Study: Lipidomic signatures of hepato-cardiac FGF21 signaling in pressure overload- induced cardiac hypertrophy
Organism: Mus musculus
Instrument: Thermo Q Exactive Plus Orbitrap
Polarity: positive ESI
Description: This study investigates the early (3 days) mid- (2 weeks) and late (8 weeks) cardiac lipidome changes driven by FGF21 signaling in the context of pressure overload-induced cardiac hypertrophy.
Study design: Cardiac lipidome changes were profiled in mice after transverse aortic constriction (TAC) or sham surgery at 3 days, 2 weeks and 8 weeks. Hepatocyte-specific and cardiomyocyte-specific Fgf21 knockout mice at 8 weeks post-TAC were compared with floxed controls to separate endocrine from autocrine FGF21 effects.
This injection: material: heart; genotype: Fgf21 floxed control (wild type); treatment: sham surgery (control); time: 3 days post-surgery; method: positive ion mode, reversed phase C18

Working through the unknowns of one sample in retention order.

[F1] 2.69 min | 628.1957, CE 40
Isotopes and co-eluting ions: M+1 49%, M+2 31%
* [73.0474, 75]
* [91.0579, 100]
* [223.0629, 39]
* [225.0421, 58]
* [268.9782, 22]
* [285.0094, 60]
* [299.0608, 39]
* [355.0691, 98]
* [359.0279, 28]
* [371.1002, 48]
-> Likely siloxane background ion.

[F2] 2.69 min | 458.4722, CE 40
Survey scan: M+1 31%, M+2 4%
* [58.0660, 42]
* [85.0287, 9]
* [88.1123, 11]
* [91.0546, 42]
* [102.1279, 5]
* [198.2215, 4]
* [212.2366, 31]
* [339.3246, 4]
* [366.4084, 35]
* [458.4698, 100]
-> Formula candidates: C32H60N+ 0.84. Assuming C32H60N+: fragments: 366.4084 C25H52N+, 198.2215 C13H28N+, 102.1279 C6H16N+, 91.0546 C7H7+, 88.1123 C5H14N+, 58.0660 C3H8N+.

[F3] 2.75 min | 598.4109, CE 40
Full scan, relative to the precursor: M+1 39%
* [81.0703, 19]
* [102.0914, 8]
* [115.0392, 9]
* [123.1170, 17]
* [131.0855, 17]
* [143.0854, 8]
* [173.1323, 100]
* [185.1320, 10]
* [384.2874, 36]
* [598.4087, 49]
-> Formula candidates: C36H56NO6+ 0.60. Assuming C36H56NO6+: main product ions: 185.1320 C14H17+, 173.1323 C13H17+, 143.0854 C11H11+, 131.0855 C10H11+, 123.1170 C9H15+, 115.0392 C5H7O3+, 102.0914 C5H12NO+, 81.0703 C6H9+.

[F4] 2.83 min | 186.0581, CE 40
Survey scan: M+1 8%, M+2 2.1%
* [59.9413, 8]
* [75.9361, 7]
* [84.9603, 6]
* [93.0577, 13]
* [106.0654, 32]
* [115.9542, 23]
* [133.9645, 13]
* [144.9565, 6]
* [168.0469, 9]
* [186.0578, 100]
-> Best ion formula, uncertain: C8H12NO2S+. This spectrum alone may not be enough to confirm it.

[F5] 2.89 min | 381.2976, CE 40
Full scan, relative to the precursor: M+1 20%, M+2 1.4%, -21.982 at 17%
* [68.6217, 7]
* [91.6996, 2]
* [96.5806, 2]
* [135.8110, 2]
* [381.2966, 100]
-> Composition C21H42NaO4+; not identified further. This ion alone may not settle the call.

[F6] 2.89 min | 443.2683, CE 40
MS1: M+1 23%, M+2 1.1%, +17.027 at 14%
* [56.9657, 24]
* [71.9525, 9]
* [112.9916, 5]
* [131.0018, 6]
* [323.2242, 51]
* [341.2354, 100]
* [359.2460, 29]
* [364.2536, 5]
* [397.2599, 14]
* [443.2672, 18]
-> Formula candidates: C21H39N4O4S+ 0.11.

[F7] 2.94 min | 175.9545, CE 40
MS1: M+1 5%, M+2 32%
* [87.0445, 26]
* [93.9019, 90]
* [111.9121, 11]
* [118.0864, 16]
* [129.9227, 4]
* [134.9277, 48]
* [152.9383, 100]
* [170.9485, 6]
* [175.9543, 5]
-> Likely inorganic or metal-containing ion.

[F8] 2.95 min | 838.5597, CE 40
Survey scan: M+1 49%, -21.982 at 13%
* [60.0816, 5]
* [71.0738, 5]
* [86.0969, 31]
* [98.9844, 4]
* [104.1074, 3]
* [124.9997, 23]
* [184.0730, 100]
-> Fragments with one fitting formula: 86.0969 C5H12N+, 60.0816 C3H10N+.
